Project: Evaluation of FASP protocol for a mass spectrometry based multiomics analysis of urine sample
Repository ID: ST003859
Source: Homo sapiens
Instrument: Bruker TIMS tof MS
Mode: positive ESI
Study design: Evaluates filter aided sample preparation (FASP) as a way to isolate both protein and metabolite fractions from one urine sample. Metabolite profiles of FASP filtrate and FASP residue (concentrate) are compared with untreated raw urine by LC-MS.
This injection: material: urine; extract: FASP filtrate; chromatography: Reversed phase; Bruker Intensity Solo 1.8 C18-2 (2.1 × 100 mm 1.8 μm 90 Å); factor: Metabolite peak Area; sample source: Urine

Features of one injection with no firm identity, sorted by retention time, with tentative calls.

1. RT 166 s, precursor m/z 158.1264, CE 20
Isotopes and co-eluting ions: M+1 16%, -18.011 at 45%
70.064  100 C4H8N+ loss of C3H8N2O
46.065  69 C2H8N+ loss of C5H8N2O
41.038  41 C3H5+ loss of C4H11N3O
57.033  33 C3H5O+ loss of C4H11N3
43.054  22 C3H7+ loss of C4H9N3O
86.092  19
74.061  17 C3H8NO+ loss of C4H8N2
Composition C7H16N3O+; not identified further. A better scan would help confirm this. Estimated probability 0.91.

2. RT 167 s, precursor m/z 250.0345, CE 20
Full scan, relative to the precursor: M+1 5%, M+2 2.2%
186.021  100 C7H8NO3S+ loss of CH2O2 + H2O
204.029  78 C7H10NO4S+ loss of CH2O2
58.995  63 C2H3S+ loss of C6H9NO6
54.034  62 C3H4N+ loss of C5H8O6S
203.047  62
112.019  51
144.010  32 C5H6NO2S+ loss of C3H6O4
158.022  31
176.119  30
164.065  29
188.021  22
55.019  22 C3H3O+ loss of C5H9NO5S
128.032  20 C5H6NO3+ loss of C3H6O3S
56.050  20 C3H6N+ loss of C5H6O6S
84.078  20
128.016  20 C5H6NOS+ loss of C3H6O5
187.022  20
168.009  19 C7H6NO2S+ loss of CH6O4
168.042  19
140.013  18
142.066  18
85.014  17
Ion formula probably C8H12NO6S+. A better scan would help confirm this. Estimated probability 0.88.

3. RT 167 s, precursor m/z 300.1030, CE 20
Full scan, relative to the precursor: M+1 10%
124.074  100 C7H10NO+ loss of C6H8O6
170.042  24
109.051  23
45.033  22 C2H5O+
43.018  21 C2H3O+
125.076  21
167.057  15
44.049  15 C2H6N+
46.064  14 C2H8N+
266.070  12
156.973  11
163.036  11 C9H7O3+ loss of C4H11NO4
284.260  10
169.056  9
283.172  9
125.032  9
Ion formula probably C13H18NO7+. A better scan would help confirm this. Estimated probability 0.72.

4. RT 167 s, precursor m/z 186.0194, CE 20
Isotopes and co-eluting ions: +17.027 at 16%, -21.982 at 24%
55.055  100 C4H7+ loss of C3HNO3S
167.085  69
58.995  40 C2H3S+ loss of C5H5NO3
56.048  29 C3H6N+ loss of C4H2O3S
94.070  24
59.962  10
81.104  10
123.845  10
Ion formula probably C7H8NO3S+. May be an in-source fragment. Estimated probability 0.73.

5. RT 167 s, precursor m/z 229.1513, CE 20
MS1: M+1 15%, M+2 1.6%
229.151  100 C11H21N2O3+ (precursor)
142.084  45 C7H12NO2+ loss of C4H9NO
70.064  20 C4H8N+ loss of C7H13NO3
60.080  14 C3H10N+ loss of C8H11NO3
58.065  8 C3H8N+ loss of C8H13NO3
124.075  4 C7H10NO+ loss of C4H11NO2
170.078  3
59.072  2
143.086  2
116.067  2
[M]+ of C11H21N2O3; best candidate, uncertain: Tmap, CC(C(=O)N1CCCC1C(=O)[O-])[N+](C)(C)C. Likely class: Carboxylic acids and derivatives. Estimated probability 0.70.
Chance of each structure for C11H20N2O3 [M]+: Tmap, CC(C(=O)N1CCCC1C(=O)[O-])[N+](C)(C)C (70%); none of these (30%)

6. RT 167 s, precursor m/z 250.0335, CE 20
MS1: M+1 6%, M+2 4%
186.019  100
58.995  85 C2H3S+ loss of C6H9NO6
158.026  37 C6H8NO2S+ loss of C2H4O4
60.043  18 C2H6NO+ loss of C6H6O5S
160.017  17
140.022  15
54.033  14 C3H4N+ loss of C5H8O6S
146.043  14 C5H8NO4+ loss of C3H4O2S
204.031  14 C7H10NO4S+ loss of CH2O2
44.986  12
233.054  12
112.018  12
199.051  12
86.989  11 C3H3OS+ loss of C5H9NO5
146.024  11
100.019  10
110.058  10 C6H8NO+ loss of C2H4O5S
188.036  9 C7H10NO3S+ loss of CH2O3
55.035  9
105.996  8 C2H4NO2S+ loss of C6H8O4
147.030  8 C5H7O5+ loss of C3H5NOS
84.043  7 C4H6NO+ loss of C4H6O5S
Ion formula probably C8H12NO6S+. A better scan would help confirm this. Estimated probability 0.85.

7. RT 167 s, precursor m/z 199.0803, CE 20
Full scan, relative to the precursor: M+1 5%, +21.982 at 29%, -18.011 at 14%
156.062  100
70.064  50 C4H8N+ loss of C3H3N3O3
171.084  43
42.033  34 C2H4N+ loss of C5H7N3O3
43.019  27 C2H3O+ loss of C5H8N4O2
44.048  17 C2H6N+ loss of C5H5N3O3
180.897  17
111.044  16
54.016  15
58.065  14 C3H8N+ loss of C4H3N3O3
53.012  14 C2HN2+ loss of C5H10N2O3
154.094  13
43.054  13 C3H7+ loss of C4H4N4O3
182.089  11
43.028  11
56.036  11
113.069  8 C5H9N2O+ loss of C2H2N2O2
45.033  8 C2H5O+ loss of C5H6N4O2
159.076  5 C6H11N2O3+ loss of CN2
Ion formula probably C7H11N4O3+. A better scan would help confirm this. Estimated probability 0.74.

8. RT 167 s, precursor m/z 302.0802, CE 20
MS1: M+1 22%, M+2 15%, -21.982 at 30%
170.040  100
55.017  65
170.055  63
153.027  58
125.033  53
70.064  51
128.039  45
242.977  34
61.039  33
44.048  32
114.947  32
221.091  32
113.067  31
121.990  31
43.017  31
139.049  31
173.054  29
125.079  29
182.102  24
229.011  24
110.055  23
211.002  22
Mass differences fit C5H8O4 to 170.040. Fragments with one fitting formula: 70.064 C4H8N+, 55.017 C3H3O+, 44.048 C2H6N+, 43.017 C2H3O+. Commonly read as 70.064 (proline immonium), though other structures fit.

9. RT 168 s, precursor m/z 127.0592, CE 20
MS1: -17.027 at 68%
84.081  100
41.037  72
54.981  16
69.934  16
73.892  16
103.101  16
Ion formula probably C4H7N4O+. A better scan would help confirm this. Some main peaks are unassigned, so the spectrum may be mixed.

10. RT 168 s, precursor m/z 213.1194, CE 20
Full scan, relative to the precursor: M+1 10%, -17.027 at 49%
72.079  100 C4H10N+ loss of C6H7NO3
41.038  80 C3H5+ loss of C7H12N2O3
70.072  54
168.109  52
70.064  51 C4H8N+ loss of C6H9NO3
140.106  42 C8H14NO+ loss of C2H3NO2
162.897  39
68.053  37
168.062  35
58.903  9
61.085  9
61.935  9
68.985  9
93.956  9
143.870  9
Ion formula probably C10H17N2O3+. A better scan would help confirm this. Estimated probability 0.79.

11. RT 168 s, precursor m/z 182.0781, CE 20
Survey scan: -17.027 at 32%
91.050  100
53.038  67 C4H5+ loss of C5H7NO3
80.049  59 C5H6N+ loss of C4H6O3
84.019  56
70.064  51 C4H8N+ loss of C5H4O3
43.056  47 C3H7+ loss of C6H5NO3
136.074  37 C8H10NO+ loss of CH2O2
109.073  15
61.958  10
177.118  10
Ion formula probably C9H12NO3+. A better scan would help confirm this. Estimated probability 0.71.

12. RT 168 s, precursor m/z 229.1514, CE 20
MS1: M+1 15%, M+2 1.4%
229.152  100 C11H21N2O3+ (precursor)
142.084  34 C7H12NO2+ loss of C4H9NO
70.064  28 C4H8N+ loss of C7H13NO3
60.080  21 C3H10N+ loss of C8H11NO3
58.065  12 C3H8N+ loss of C8H13NO3
124.074  4 C7H10NO+ loss of C4H11NO2
143.088  4
114.090  4 C6H12NO+ loss of C5H9NO2
71.066  3
170.080  2 C8H12NO3+ loss of C3H9N
96.079  2 C6H10N+ loss of C5H11NO3
114.053  2 C5H8NO2+ loss of C6H13NO
126.089  2 C7H12NO+ loss of C4H9NO2
59.073  1
Ion formula probably C11H21N2O3+. Estimated probability 0.65.

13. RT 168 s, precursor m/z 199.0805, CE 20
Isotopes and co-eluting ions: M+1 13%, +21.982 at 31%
156.062  100
44.049  56 C2H6N+ loss of C5H5N3O3
43.028  45
70.064  37 C4H8N+ loss of C3H3N3O3
58.050  32
84.078  32 C5H10N+ loss of C2HN3O3
174.982  27
172.084  26
56.047  25
139.035  25
72.047  24
113.069  23 C5H9N2O+ loss of C2H2N2O2
69.033  22 C4H5O+ loss of C3H6N4O2
159.076  22 C6H11N2O3+ loss of CN2
118.063  18
171.090  14
155.069  13
157.068  11
113.040  10
51.963  5
64.889  5
147.074  5
Ion formula probably C7H11N4O3+. A better scan would help confirm this. Estimated probability 0.74.

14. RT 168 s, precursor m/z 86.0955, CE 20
41.038  100 C3H5+ loss of C2H7N
44.049  48 C2H6N+ loss of C3H6
69.068  48 C5H9+ loss of NH3
86.099  46
Ion C5H12N+, likely [M+H]+ of C5H11N; structure open. Estimated probability 0.85.
Chance of each structure for C5H11N [M+H]+: Piperidine, C1CCNCC1 (8%); 2-Methylpyrrolidine, CC1CCCN1 (8%); none of these (84%)

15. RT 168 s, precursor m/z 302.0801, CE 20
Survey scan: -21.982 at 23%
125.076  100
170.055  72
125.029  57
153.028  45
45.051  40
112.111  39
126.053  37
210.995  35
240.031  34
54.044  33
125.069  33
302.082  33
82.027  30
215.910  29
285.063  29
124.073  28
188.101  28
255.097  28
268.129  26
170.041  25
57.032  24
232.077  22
Mass differences fit C5H8O4 to 170.041. Fragments with one fitting formula: 112.111 C7H14N+, 57.032 C3H5O+.

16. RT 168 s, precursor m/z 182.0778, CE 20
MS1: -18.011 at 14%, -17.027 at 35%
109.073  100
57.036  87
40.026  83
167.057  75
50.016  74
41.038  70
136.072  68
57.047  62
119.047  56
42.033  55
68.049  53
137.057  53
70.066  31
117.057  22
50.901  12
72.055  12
Composition C9H12NO3+; not identified further. A better scan would help confirm this.

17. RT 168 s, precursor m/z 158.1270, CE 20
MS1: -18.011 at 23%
46.064  100 C2H8N+ loss of C5H8N2O
86.096  87 C5H12N+ loss of C2H4N2O
70.064  69 C4H8N+ loss of C3H8N2O
71.047  58
42.034  46 C2H4N+ loss of C5H12N2O
59.052  44
57.034  43 C3H5O+ loss of C4H11N3
43.055  38 C3H7+ loss of C4H9N3O
41.040  33 C3H5+ loss of C4H11N3O
43.029  31
56.942  29
71.069  29
68.048  26 C4H6N+ loss of C3H10N2O
106.047  22
113.067  22
71.060  20 C3H7N2+ loss of C4H9NO
69.069  20 C5H9+ loss of C2H7N3O
74.108  17
45.940  6
88.053  6
Composition C7H16N3O+; not identified further. A better scan would help confirm this. Estimated probability 0.91.

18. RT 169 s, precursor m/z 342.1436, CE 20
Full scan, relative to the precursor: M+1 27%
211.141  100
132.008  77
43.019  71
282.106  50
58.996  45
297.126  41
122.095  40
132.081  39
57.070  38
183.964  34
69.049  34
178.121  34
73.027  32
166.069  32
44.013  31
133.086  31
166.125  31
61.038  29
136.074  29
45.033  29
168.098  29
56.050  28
Fragments with one fitting formula: 73.027 C3H5O2+, 57.070 C4H9+, 56.050 C3H6N+, 45.033 C2H5O+, 43.019 C2H3O+.

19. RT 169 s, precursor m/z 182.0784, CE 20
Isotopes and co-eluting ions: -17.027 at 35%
66.042  100
136.039  76 C7H6NO2+ loss of C2H6O
70.066  74 C4H8N+ loss of C5H4O3
118.063  67 C8H8N+ loss of CH2O2 + H2O
68.049  59 C4H6N+ loss of C5H6O3
95.047  56 C6H7O+ loss of C3H5NO2
147.041  54
109.077  48
114.039  11
120.851  11
Composition C9H12NO3+; not identified further. A better scan would help confirm this. Estimated probability 0.93.
Chance of each structure for C9H11NO3 [M+H]+: Tyrosine, NC(Cc1ccc(O)cc1)C(=O)O (5%); o-Tyrosine, NC(Cc1ccccc1O)C(=O)O (3%); 3-Hydroxyphenylalanine, NC(Cc1cccc(O)c1)C(=O)O (3%); none of these (89%)

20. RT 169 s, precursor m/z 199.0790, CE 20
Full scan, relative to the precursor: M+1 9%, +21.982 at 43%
70.064  100 C4H8N+ loss of C3H3N3O3
156.062  90
113.068  68
171.084  63
44.049  57 C2H6N+ loss of C5H5N3O3
42.033  56 C2H4N+ loss of C5H7N3O3
56.036  50
43.016  38
155.053  27
57.033  27 C3H5O+ loss of C4H6N4O2
56.049  26 C3H6N+ loss of C4H5N3O3
43.030  26
59.060  25 C2H7N2+ loss of C5H4N2O3
41.038  24 C3H5+ loss of C4H6N4O3
58.064  23 C3H8N+ loss of C4H3N3O3
153.071  19
58.051  8
104.101  5
138.170  5
173.062  5
178.883  5
Ion C7H11N4O3+, likely [M+H]+ of C7H10N4O3; structure open. A better scan would help confirm this. Estimated probability 0.76.

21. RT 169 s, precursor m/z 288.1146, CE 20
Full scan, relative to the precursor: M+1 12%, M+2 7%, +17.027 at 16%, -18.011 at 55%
43.017  100 C2H3O+
112.037  84 C5H6NO2+ loss of C6H12N2O4
116.069  53 C5H10NO2+ loss of C6H8N2O4
70.065  46 C4H8N+
158.088  42
173.093  31
99.006  30
191.055  28 C7H11O6+ loss of C4H7N3
142.096  27 C6H12N3O+ loss of C5H6O5
127.035  26
130.044  25
199.071  22 C8H11N2O4+ loss of C3H7NO2
189.088  21 C7H13N2O4+ loss of C4H5NO2
198.057  21
181.057  21
70.028  20 C3H4NO+
157.056  20
226.971  19
56.962  18
139.048  17 C6H7N2O2+ loss of C5H11NO4
89.042  16
112.046  16
Ion C11H18N3O6+, likely [M+H]+ of C11H17N3O6; structure open. A better scan would help confirm this. Estimated probability 0.90.
Chance of each structure for C11H17N3O6 [M+H]+: Asp-Gly-Pro, NC(CC(=O)O)C(=O)NCC(=O)N1CCCC1C(=O)O (20%); NC(CC(=O)NCC(=O)N1CCCC1C(=O)O)C(=O)O (in silico) (12%); none of these (68%)

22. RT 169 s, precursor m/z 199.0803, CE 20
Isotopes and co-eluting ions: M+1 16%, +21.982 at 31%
156.061  100
171.086  69 C6H11N4O2+ loss of CO
70.065  64 C4H8N+ loss of C3H3N3O3
42.033  57 C2H4N+ loss of C5H7N3O3
171.109  37
88.073  34
57.043  33 C2H5N2+ loss of C5H6N2O3
56.964  32
44.048  28 C2H6N+ loss of C5H5N3O3
161.010  24
122.062  23
113.069  15 C5H9N2O+ loss of C2H2N2O2
154.095  14
43.035  12
110.057  11
183.013  7
44.996  7 CHO2+ loss of C6H10N4O
116.066  6
72.074  5
79.945  5
107.030  5
123.007  5
Ion C7H11N4O3+, likely [M+H]+ of C7H10N4O3; structure open. A better scan would help confirm this. Estimated probability 0.76.
